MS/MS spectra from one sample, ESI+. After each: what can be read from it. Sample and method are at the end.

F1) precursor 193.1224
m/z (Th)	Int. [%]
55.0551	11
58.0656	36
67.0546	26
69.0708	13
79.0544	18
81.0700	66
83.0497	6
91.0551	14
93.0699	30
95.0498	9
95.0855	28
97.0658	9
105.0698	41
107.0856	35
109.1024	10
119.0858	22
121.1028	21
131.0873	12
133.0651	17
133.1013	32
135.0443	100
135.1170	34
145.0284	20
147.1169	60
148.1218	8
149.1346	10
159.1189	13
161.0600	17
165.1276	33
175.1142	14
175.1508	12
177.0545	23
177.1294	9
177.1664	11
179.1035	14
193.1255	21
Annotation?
Losses from the precursor: CO to 165.1276, CH2O2 to 147.1169, C2H4O2 to 133.1013. Composition C12H17O2+; not identified further. A better scan would help confirm this. Confidence 0.98. Retention time: 225 s.

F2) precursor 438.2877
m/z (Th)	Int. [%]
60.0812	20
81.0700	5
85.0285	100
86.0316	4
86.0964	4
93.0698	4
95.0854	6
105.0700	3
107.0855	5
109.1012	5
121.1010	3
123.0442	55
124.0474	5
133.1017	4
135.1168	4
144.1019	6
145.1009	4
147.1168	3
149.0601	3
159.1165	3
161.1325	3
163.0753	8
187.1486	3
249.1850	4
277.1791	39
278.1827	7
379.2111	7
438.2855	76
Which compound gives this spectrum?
Fragment formulas: 379.2111 C21H31O6+, 277.1791 C17H25O3+, 163.0753 C10H11O2+, 123.0442 C7H7O2+, 85.0285 C4H5O2+, 60.0812 C3H10N+. C24H40NO6+; most likely C24H39NO6 as [M+H]+. No structure assigned. Confidence 0.89. Retention time: 226 s.
Chance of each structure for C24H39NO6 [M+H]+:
C[N+](C)(C)CC(CC(=O)[O-])OC(=O)CCCCCCCCCCc1cc(O)cc(O)c1 (in silico), p=0.12
none of these, p=0.88

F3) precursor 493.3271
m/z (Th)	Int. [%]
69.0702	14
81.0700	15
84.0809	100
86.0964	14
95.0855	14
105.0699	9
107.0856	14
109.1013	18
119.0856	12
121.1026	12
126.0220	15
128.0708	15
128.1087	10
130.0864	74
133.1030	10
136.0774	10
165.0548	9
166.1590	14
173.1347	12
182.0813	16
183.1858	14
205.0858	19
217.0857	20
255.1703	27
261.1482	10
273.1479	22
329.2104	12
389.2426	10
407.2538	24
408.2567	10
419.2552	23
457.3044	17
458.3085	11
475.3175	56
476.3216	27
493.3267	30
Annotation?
Losses from the precursor: H2O to 475.3175, 2 H2O to 457.3044. Peaks explained: 475.3175 C27H43N2O5+, 419.2552 C23H35N2O5+, 407.2538 C22H35N2O5+, 255.1703 C13H23N2O3+, 130.0864 C6H12NO2+, 84.0809 C5H10N+. C27H45N2O6+; most likely C27H44N2O6 as [M+H]+. No structure assigned. Confidence 0.76. Retention time: 227 s.

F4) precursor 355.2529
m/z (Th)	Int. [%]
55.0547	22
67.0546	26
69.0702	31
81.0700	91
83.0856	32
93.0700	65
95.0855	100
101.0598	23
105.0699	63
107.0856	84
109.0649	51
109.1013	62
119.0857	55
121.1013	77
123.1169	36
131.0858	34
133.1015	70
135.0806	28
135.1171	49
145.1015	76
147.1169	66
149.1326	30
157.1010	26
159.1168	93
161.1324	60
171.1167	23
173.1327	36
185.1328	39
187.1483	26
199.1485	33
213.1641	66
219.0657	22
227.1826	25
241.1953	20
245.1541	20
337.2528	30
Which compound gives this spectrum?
Small ions: 145.1015 C11H13+, 133.1015 C10H13+, 107.0856 C8H11+, 95.0855 C7H11+, 81.0700 C6H9+. Candidate ion formulas, none certain: C18H35N4OS+ (score 0.13, explains 100%). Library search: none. Retention time: 229 s.

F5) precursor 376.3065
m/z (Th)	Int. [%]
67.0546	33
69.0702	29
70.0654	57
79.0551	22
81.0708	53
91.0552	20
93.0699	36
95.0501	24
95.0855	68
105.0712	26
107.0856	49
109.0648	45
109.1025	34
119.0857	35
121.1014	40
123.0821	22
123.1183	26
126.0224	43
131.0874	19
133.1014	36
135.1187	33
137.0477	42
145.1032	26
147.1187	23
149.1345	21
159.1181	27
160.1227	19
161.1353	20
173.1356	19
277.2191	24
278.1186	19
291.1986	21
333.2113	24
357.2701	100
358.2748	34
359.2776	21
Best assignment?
Small ions: 133.1014 C10H13+, 107.0856 C8H11+, 95.0855 C7H11+, 81.0708 C6H9+, 70.0654 C4H8N+. Often a marker: 70.0654 (proline immonium); isomers are possible. Formula: undetermined. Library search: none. Retention time: 232 s.

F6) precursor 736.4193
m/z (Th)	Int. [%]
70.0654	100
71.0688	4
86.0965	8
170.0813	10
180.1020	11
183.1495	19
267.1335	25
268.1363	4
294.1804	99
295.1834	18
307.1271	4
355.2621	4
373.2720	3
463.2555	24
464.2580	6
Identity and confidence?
Small ions: 86.0965 C5H12N+, 70.0654 C4H8N+. Often a marker: 70.0654 (proline immonium); isomers are possible. Formula: undetermined. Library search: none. Retention time: 233 s.

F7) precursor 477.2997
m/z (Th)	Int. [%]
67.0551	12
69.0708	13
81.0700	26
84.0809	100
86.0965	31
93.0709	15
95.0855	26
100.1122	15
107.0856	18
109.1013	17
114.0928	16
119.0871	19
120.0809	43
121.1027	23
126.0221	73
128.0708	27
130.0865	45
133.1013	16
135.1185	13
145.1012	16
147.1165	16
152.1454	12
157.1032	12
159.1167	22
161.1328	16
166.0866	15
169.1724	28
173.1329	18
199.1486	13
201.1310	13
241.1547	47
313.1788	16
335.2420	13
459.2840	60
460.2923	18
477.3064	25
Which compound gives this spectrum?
Small ions: 120.0809 C8H10N+, 95.0855 C7H11+, 86.0965 C5H12N+, 84.0809 C5H10N+, 81.0700 C6H9+. Often a marker: 120.0809 (phenylalanine immonium), 86.0965 (leucine or isoleucine immonium), 84.0809 (lysine or pipecolate immonium); isomers are possible. Formula: undetermined. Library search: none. Retention time: 233 s.

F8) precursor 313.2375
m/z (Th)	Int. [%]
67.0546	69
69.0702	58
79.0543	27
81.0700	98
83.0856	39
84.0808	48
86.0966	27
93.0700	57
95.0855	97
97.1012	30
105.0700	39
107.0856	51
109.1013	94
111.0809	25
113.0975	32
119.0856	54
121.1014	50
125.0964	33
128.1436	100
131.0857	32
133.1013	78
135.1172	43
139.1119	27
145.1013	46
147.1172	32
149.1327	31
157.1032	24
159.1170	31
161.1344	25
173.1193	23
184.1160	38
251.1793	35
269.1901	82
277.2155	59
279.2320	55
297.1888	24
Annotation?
Losses from the precursor: 2 H2O to 277.2155. Small ions: 128.1436 C8H18N+, 109.1013 C8H13+, 95.0855 C7H11+, 81.0700 C6H9+, 67.0546 C5H7+. Formula: undetermined. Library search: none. Retention time: 234 s.

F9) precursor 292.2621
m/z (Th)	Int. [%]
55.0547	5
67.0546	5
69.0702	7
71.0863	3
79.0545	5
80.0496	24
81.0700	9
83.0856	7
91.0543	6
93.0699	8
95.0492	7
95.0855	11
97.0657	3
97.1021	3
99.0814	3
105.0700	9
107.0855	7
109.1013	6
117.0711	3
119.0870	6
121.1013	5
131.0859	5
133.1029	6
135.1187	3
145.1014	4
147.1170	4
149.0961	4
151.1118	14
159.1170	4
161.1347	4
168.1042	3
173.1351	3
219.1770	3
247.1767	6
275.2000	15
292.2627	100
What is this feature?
Main product ions: 151.1118 C10H15O+, 95.0855 C7H11+, 80.0496 C5H6N+. Best ion formula, uncertain: C19H34NO+. Confidence 0.69. Retention time: 234 s.

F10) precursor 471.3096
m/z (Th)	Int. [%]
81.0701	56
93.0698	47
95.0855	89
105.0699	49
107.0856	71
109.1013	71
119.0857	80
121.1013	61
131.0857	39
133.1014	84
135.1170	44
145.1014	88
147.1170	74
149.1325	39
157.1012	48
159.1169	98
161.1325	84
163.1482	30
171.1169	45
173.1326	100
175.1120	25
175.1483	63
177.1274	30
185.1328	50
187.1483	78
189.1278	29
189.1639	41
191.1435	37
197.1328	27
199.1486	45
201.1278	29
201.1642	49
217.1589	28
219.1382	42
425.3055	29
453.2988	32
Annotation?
Losses from the precursor: H2O to 453.2988, CH2O2 to 425.3055. C29H43O5+; most likely C29H42O5 as [M+H]+. No structure assigned. A better scan would help confirm this. Confidence 0.80. Retention time: 236 s.

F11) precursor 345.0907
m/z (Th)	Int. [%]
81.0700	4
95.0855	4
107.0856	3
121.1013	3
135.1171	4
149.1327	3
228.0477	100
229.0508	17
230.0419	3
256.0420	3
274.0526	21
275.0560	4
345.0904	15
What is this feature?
Best ion formula, uncertain: C17H17N2O4S+. A better scan would help confirm this. Confidence 0.72. Retention time: 236 s.

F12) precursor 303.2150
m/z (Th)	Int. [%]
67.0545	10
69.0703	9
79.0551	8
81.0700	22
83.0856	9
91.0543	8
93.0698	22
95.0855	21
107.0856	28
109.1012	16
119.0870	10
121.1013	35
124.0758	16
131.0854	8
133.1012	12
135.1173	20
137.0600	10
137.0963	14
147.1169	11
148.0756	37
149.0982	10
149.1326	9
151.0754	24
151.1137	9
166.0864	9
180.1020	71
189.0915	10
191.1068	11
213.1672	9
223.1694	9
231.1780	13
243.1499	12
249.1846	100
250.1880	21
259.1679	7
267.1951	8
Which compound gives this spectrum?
Losses from the precursor: 3 H2O to 249.1846. Main product ions: 249.1846 C16H25O2+, 107.0856 C8H11+. Best ion formula, uncertain: C16H31O5+. Confidence 0.55. Retention time: 237 s.

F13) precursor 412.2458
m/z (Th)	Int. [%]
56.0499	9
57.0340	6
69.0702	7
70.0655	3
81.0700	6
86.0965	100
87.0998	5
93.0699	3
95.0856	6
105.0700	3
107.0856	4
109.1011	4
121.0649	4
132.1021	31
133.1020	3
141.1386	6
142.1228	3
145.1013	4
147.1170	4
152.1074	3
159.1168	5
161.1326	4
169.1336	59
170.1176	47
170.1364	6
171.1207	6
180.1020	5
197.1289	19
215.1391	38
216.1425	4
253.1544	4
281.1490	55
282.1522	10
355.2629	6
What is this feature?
Small ions: 141.1386 C8H17N2+, 86.0965 C5H12N+, 69.0702 C5H9+, 57.0340 C3H5O+, 56.0499 C3H6N+. Often a marker: 86.0965 (leucine or isoleucine immonium); isomers are possible. Formula: undetermined. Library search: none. Retention time: 238 s.

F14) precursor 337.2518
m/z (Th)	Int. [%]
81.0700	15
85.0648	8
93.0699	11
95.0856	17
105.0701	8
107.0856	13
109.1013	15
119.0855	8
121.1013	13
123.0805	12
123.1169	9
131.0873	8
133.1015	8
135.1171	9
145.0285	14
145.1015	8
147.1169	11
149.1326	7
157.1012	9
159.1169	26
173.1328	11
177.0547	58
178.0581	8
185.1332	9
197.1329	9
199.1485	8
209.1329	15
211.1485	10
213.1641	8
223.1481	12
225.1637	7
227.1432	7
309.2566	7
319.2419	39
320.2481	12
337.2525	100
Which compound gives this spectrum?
Losses from the precursor: H2O to 319.2419, CO to 309.2566. Best ion formula, uncertain: C24H33O+. A better scan would help confirm this. Confidence 0.78. Retention time: 239 s.

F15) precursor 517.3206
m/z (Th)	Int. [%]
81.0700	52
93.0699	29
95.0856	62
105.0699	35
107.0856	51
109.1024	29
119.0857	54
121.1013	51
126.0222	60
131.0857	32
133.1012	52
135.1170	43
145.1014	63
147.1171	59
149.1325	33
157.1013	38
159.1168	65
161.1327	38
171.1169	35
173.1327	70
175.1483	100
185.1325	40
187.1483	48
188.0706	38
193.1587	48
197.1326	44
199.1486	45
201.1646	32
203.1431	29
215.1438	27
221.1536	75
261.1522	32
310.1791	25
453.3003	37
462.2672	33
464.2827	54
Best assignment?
Fragment formulas: 221.1536 C14H21O2+, 175.1483 C13H19+, 173.1327 C13H17+. C30H45O7+; most likely C30H44O7 as [M+H]+. No structure assigned. Class: Prenol lipids. Confidence 0.84. Retention time: 242 s.

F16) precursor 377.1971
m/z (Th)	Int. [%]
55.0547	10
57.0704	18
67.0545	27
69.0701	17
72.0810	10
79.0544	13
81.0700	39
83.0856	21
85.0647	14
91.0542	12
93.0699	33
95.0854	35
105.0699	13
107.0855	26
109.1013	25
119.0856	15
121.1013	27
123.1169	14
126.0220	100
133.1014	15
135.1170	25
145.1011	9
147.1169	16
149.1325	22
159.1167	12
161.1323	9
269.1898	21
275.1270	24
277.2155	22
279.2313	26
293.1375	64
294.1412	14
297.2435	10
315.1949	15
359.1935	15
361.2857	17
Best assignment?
Peaks explained: 293.1375 C16H21O5+, 107.0855 C8H11+, 95.0854 C7H11+, 93.0699 C7H9+, 81.0700 C6H9+, 67.0545 C5H7+. C21H29O6+; most likely C21H28O6 as [M+H]+. No structure assigned. Confidence 0.83. Retention time: 245 s.

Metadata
Organism: Mus musculus
Acquired on: Q-Exactive
Preparation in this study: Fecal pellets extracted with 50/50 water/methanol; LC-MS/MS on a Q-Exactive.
Material: feces
Treatment: room air control
Medium: high-fat diet
Dose: 8 weeks
Setting: On counter
Genotype: LDLR knockout
Latitude and longitude as deposited: 32.84 N, 117.26 W
Time: collection 1
Extract: 50/50 water/methanol
Cage: 4
Title: Mouse Fecal Metabolites
Repository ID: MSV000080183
